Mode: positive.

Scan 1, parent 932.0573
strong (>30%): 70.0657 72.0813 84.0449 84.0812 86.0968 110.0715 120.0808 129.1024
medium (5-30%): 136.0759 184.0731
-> By mass alone: 136.0759 C8H10NO+, 129.1024 C6H13N2O+, 120.0808 C8H10N+, 110.0715 C5H8N3+, 86.0968 C5H12N+, 84.0812 C5H10N+, 84.0449 C4H6NO+, 72.0813 C4H10N+, 70.0657 C4H8N+. Commonly read as 136.0759 (tyrosine immonium), 120.0808 (phenylalanine immonium), 110.0715 (histidine immonium), though other structures fit. No formula scored well. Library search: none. Retention time: 5.9 min.

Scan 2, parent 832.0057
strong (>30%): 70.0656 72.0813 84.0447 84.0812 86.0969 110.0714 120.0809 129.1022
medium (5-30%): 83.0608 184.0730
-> By mass alone: 120.0809 C8H10N+, 110.0714 C5H8N3+, 86.0969 C5H12N+, 84.0812 C5H10N+, 84.0447 C4H6NO+, 83.0608 C4H7N2+, 72.0813 C4H10N+, 70.0656 C4H8N+. Commonly read as 120.0809 (phenylalanine immonium), 110.0714 (histidine immonium), 84.0812 (lysine or pipecolate immonium), though other structures fit. No formula scored well. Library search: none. Retention time: 5.9 min.

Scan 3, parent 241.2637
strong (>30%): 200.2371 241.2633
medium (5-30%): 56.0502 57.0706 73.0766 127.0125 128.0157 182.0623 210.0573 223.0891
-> The ion is C15H33N2+. This scan alone may not settle the call. Confidence 0.92. Retention time: 5.9 min.
Annotated peaks: 241.2633 C15H33N2+ (precursor) | 200.2371 C13H30N+ loss of C2H3N | 73.0766 C3H9N2+ | 57.0706 C4H9+ | 56.0502 C3H6N+

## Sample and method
Mass spectrometer: q-exactive plus
Run type: blank
Project: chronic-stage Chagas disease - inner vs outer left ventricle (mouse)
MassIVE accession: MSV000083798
